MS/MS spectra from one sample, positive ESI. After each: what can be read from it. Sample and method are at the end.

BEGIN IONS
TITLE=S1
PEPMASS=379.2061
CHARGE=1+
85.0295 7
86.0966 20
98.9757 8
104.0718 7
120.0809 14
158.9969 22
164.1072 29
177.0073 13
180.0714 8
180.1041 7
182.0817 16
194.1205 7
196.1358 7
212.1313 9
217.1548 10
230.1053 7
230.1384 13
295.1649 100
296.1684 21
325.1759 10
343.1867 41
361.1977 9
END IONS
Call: Best ion formula, uncertain: C19H28N3O5+. The selected precursor is its M+1 isotope peak. Retention 1.5 min.

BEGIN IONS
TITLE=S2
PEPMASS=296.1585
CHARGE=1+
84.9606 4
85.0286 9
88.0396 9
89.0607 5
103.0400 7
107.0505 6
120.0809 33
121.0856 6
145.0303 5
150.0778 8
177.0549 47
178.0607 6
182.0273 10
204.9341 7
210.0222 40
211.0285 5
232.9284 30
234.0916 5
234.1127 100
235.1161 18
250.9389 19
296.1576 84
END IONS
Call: Best ion formula, uncertain: C12H23N3NaO4+. This ion alone may not settle the call. Some main peaks are unassigned, so the spectrum may be mixed. Retention 1.6 min.

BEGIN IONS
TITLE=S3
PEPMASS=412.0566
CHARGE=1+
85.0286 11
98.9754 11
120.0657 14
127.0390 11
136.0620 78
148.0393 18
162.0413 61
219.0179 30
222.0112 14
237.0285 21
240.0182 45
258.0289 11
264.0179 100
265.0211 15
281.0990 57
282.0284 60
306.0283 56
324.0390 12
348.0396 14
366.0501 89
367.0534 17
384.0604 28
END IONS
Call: Precursor loses CO to 384.0604, CH2O2 to 366.0501, CH2O2 + H2O to 348.0396. Low-mass fragments fit 120.0657 C4H10NO3+, 85.0286 C4H5O2+. No confident formula. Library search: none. Retention 1.7 min.

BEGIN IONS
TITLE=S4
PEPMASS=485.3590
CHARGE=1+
81.0701 3
84.0810 6 C5H10N+ tetrahydropyridinium (piperidine type)
85.0287 1
86.0966 2
102.0915 100 C5H12NO+
103.0947 5
123.1169 9 C9H15+
128.1071 5 C7H14NO+
140.0685 1
184.1697 6 C11H22NO+ from *C1CC(C)(C)N(CCO)C(C)(C)C1
203.0683 2
302.1959 13 C15H28NO5+ from *OC(=O)CCC(=O)OC1CC(C)(C)N(CCO)C(C)(C)C1
303.1995 2
307.0450 4
324.1894 2
366.2011 2
485.3589 71 C26H49N2O6+ precursor
END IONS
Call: Likely CC1(C)CC(OC(=O)CCC(=O)OC2CC(C)(C)N(CCO)C(C)(C)C2)CC(C)(C)N1CCO (C26H48N2O6, [M+H]+). Class: Piperidines. Retention 1.6 min.
Structure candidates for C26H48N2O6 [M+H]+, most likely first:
  CC1(C)CC(OC(=O)CCC(=O)OC2CC(C)(C)N(CCO)C(C)(C)C2)CC(C)(C)N1CCO, p=0.72
  CCON1C(C)(C)CC(OC(=O)CCC(=O)OC2CC(C)(C)N(OCC)C(C)(C)C2)CC1(C)C, p=0.04
  something else, p=0.24

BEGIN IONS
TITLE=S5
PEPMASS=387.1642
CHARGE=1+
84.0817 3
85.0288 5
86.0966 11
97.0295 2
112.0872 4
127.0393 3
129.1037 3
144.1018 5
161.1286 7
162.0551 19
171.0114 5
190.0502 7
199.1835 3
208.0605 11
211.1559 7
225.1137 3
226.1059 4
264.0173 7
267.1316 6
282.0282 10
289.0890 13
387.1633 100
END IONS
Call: Low-mass fragments fit 161.1286 C7H17N2O2+, 127.0393 C6H7O3+, 86.0966 C5H12N+, 85.0288 C4H5O2+, 84.0817 C5H10N+. Commonly read as 86.0966 (leucine or isoleucine immonium), 84.0817 (lysine or pipecolate immonium), though other structures fit. No confident formula. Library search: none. Retention 1.5 min.

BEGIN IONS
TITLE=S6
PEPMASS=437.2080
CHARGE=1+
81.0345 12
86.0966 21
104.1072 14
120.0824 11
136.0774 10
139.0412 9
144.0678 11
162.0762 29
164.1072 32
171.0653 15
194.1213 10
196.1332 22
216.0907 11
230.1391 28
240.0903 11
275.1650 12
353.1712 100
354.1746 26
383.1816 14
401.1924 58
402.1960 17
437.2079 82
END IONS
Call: Low-mass fragments fit 164.1072 C10H14NO+, 104.1072 C5H14NO+, 86.0966 C5H12N+. Commonly read as 86.0966 (leucine or isoleucine immonium), though other structures fit. No confident formula. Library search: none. Retention 1.5 min.

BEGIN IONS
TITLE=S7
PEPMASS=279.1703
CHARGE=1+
86.0966 6 C5H12N+ from *CCCCCN
103.1231 6 C5H15N2+ from *NCCCCCN
117.0339 2
129.1023 2
145.0285 19 C9H5O2+
146.0318 2
149.0234 2
149.0747 2
177.0548 100 C10H9O3+ feruloyl acylium
178.0582 12
188.0322 2
229.0984 1
248.0531 2
279.1700 17 C15H23N2O3+ precursor
END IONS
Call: Likely Feruloylcadaverine, COc1cc(C=CC(=O)NCCCCCN)ccc1O (C15H22N2O3, [M+H]+). Class: Cinnamic acids and derivatives. Retention 1.5 min.
Structure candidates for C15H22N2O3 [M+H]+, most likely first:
  Feruloylcadaverine, COc1cc(C=CC(=O)NCCCCCN)ccc1O, p=0.71
  something else, p=0.29

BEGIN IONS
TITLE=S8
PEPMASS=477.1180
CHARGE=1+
85.0285 3
109.0523 4
120.0116 2
124.0394 7 C6H6NO2+
125.0057 2
152.0344 2
153.0007 4
162.0187 5
169.0193 3
170.0272 7 C7H8NO2S+
180.0140 3
180.0290 12 C8H6NO4+
198.0226 2
208.0067 4 C9H6NO3S+
210.0218 3
226.0172 100 C9H8NO4S+
227.0203 12
228.0172 3
297.0533 6 C12H13N2O5S+
315.0640 27 C12H15N2O6S+
316.0672 4
447.3477 2
END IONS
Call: C18H25N2O11S+; most likely C18H24N2O11S as [M+H]+. No structure assigned. Retention 1.5 min.

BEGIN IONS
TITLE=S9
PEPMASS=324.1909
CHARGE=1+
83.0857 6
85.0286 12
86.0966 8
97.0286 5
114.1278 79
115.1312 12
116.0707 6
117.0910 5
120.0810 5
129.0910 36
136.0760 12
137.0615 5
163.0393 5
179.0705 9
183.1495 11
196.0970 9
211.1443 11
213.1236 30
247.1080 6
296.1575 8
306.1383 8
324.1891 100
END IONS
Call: Low-mass fragments fit 136.0760 C8H10NO+, 120.0810 C8H10N+, 116.0707 C5H10NO2+, 114.1278 C7H16N+, 97.0286 C5H5O2+, 86.0966 C5H12N+, 85.0286 C4H5O2+, 83.0857 C6H11+. Commonly read as 136.0760 (tyrosine immonium), though other structures fit. No confident formula. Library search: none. Retention 1.6 min.

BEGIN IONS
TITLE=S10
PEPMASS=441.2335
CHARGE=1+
85.0293 1 C4H5O2+
86.0973 3 C5H12N+
102.0915 7 C5H12NO+
127.0408 3 C9H5N+•
140.0688 5 C5H11NNaO2+
164.0165 7 C2H7NNaO6+
165.0220 4
166.0146 8
169.1337 10 C9H17N2O+
197.1290 7 C10H17N2O2+
213.1269 3 C15H17O+
240.1375 1 C16H18NO+
280.1649 2
300.1972 7
354.2076 5
367.2029 3
393.2149 5
397.2045 6 C16H30N4NaO6+ loss of C2H4O
411.2227 13 C17H32N4NaO6+ loss of CH2O
412.2321 3
423.2299 4
441.2328 100 C18H34N4NaO7+ precursor
END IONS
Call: Best ion formula, uncertain: C18H34N4NaO7+. This ion alone may not settle the call. Retention 1.6 min.

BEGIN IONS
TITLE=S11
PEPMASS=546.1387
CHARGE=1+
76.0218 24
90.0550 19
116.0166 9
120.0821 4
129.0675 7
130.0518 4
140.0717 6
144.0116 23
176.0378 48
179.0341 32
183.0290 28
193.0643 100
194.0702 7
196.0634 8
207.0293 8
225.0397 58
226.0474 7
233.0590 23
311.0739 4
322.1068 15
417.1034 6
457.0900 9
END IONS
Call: Low-mass fragments fit 90.0550 C3H8NO2+. Tentative formulas, best first: C21H28N3O12S+ (score 0.31, explains 91%). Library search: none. Retention 1.5 min.

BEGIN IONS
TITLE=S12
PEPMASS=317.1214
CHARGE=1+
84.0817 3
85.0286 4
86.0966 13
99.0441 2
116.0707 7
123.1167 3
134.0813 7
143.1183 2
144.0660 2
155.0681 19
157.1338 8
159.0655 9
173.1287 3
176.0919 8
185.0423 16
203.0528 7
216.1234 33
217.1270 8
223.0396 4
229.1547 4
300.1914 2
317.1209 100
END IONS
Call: Precursor loses C6H10O5 to 155.0681. Low-mass fragments fit 144.0660 C6H10NO3+, 143.1183 C7H15N2O+, 134.0813 C5H12NO3+, 123.1167 C9H15+, 116.0707 C5H10NO2+, 86.0966 C5H12N+, 85.0286 C4H5O2+, 84.0817 C5H10N+. Commonly read as 86.0966 (leucine or isoleucine immonium), though other structures fit. No confident formula. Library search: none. Retention 1.5 min.

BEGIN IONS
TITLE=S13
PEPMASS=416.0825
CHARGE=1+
81.0338 32 C5H5O+
85.0286 94 C4H5O2+
86.0967 25 C5H12N+
87.0079 26 C3H3O3+
97.0285 37 C5H5O2+
99.0442 19 C5H7O2+
103.0765 15
105.0183 35 C3H5O4+
109.0286 65 C6H5O2+
127.0391 100 C6H7O3+
128.0425 14
140.0684 13
145.0498 28 C6H9O4+
159.0291 33 C6H7O5+
162.0575 11
166.0500 18 C8H8NO3+
167.0537 14
168.0294 93 C7H6NO4+
170.0927 9
208.0607 9 C10H10NO4+
213.0398 19 C9H9O6+
231.0504 23 C9H11O7+
END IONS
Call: C16H18NO12+; most likely C16H17NO12 as [M+H]+. No structure assigned. Retention 1.5 min.

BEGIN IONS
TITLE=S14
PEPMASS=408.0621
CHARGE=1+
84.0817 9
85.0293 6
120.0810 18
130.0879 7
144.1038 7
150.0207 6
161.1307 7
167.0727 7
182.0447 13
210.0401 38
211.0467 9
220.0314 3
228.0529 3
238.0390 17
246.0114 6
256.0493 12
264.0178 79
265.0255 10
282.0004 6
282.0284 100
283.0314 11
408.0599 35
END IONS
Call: Low-mass fragments fit 120.0810 C8H10N+, 85.0293 C4H5O2+, 84.0817 C5H10N+. Commonly read as 120.0810 (phenylalanine immonium), though other structures fit. No confident formula. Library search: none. Retention 1.5 min.

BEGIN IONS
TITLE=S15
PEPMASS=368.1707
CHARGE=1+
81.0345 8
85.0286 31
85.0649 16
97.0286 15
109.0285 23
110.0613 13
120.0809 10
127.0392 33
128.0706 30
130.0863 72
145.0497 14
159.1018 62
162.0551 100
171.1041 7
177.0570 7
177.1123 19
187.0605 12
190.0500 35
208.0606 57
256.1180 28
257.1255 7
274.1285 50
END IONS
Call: Tentative formulas, best first: C18H26NO7+ (score 0.82, explains 97%). If C18H26NO7+: assigned ions: 274.1285 C12H20NO6+, 256.1180 C12H18NO5+, 208.0606 C10H10NO4+, 190.0500 C10H8NO3+, 187.0605 C8H11O5+, 177.1123 C8H17O4+, 162.0551 C9H8NO2+, 159.1018 C8H15O3+, 145.0497 C6H9O4+, 127.0392 C6H7O3+, 109.0285 C6H5O2+, 97.0286 C5H5O2+, 85.0649 C5H9O+, 85.0286 C4H5O2+, 81.0345 C5H5O+. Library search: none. Retention 1.6 min.

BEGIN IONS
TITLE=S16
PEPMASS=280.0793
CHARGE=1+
83.0106 16 C2H4NaO2+
84.0452 7 C4H6NO+
85.0295 10 C4H5O2+
86.0965 14 C5H12N+
95.0865 7 C7H11+
129.1026 11
145.0284 14 C9H5O2+
147.0462 8
149.0252 6
161.0464 6 C9H7NO2+•
177.0548 39 C10H9O3+
178.0583 11
188.0318 29 C8H7NNaO3+ loss of C3H8O3
192.0633 11 C8H11NNaO3+ loss of C3H4O3
200.9208 6
218.0431 12 C9H9NNaO4+ loss of C2H6O2
228.9172 8
235.1479 7
248.0528 33 C10H11NNaO5+ loss of CH4O
249.0630 6
268.0456 22
280.0781 100 C11H15NNaO6+ precursor
END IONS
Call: Best ion formula, uncertain: C11H15NNaO6+. This scan alone may not settle the call. Retention 1.6 min.

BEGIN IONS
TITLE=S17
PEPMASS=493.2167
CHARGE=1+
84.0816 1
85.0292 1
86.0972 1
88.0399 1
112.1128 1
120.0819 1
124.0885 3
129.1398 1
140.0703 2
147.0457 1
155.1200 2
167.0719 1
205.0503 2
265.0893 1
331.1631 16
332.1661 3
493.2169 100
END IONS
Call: Precursor loses C6H10O5 to 331.1631. Low-mass fragments fit 85.0292 C4H5O2+. No confident formula. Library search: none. Retention 1.6 min.

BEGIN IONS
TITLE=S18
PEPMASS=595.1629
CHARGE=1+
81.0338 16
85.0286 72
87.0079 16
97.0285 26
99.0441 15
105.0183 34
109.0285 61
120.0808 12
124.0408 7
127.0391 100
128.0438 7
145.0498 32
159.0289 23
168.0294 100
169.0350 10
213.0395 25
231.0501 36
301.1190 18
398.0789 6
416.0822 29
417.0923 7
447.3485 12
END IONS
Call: Tentative formulas, best first: C22H31N2O17+ (score 0.58, explains 94%). If C22H31N2O17+: fragment formulas: 417.0923 C19H17N2O9+, 416.0822 C16H18NO12+, 398.0789 C9H20NO16+, 301.1190 C16H17N2O4+, 231.0501 C9H11O7+, 213.0395 C9H9O6+, 168.0294 C7H6NO4+, 159.0289 C6H7O5+, 145.0498 C6H9O4+, 127.0391 C6H7O3+, 120.0808 C8H10N+, 109.0285 C6H5O2+, 105.0183 C3H5O4+, 99.0441 C5H7O2+, 97.0285 C5H5O2+, 87.0079 C3H3O3+, 85.0286 C4H5O2+, 81.0338 C5H5O+. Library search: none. Retention 1.5 min.

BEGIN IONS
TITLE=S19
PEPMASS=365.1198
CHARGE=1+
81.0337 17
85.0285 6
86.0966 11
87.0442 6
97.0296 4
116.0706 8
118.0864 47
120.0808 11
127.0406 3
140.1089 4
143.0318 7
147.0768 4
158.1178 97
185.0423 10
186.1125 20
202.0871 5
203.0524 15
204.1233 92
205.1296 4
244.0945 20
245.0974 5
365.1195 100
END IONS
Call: Low-mass fragments fit 158.1178 C8H16NO2+, 120.0808 C8H10N+, 118.0864 C5H12NO2+, 116.0706 C5H10NO2+, 87.0442 C4H7O2+, 86.0966 C5H12N+, 85.0285 C4H5O2+, 81.0337 C5H5O+. No confident formula. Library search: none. Retention 1.5 min.

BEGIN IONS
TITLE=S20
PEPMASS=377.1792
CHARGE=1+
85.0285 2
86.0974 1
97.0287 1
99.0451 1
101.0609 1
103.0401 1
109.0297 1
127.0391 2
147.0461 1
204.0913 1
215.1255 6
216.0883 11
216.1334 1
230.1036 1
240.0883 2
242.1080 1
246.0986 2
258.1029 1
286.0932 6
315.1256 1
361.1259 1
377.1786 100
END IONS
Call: Best ion formula, uncertain: C15H30NaO9+. This scan alone may not settle the call. Retention 1.6 min.

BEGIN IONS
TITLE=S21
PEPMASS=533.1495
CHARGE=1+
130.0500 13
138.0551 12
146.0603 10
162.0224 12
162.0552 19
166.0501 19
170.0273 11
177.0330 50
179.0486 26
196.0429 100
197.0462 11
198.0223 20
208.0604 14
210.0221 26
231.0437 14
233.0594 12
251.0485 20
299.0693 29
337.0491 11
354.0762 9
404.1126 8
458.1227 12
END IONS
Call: Low-mass fragments fit 130.0500 C5H8NO3+. No confident formula. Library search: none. Retention 1.6 min.

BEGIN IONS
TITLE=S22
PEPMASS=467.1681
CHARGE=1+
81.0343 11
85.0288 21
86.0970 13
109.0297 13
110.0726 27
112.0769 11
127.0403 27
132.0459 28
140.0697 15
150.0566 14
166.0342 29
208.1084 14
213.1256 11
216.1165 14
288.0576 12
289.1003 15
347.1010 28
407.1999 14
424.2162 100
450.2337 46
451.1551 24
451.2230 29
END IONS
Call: Low-mass fragments fit 86.0970 C5H12N+, 85.0288 C4H5O2+, 81.0343 C5H5O+. No confident formula. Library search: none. Retention 1.6 min.

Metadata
Source: Zea mays
MS platform: Q-Exactive
Study design: Corn tissue was incubated with Bacillus subtilis and compared with untreated control corn. Plant tissues were dissected and extracted with methanol for untargeted LC-MS/MS profiling, with samples arranged in multi-well plates.
Preparation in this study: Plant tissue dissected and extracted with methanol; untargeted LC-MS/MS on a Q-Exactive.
Material: corn plant tissue
Treatment: untreated control
Extract: methanol
Title: Corn-Bacillus Interaction V
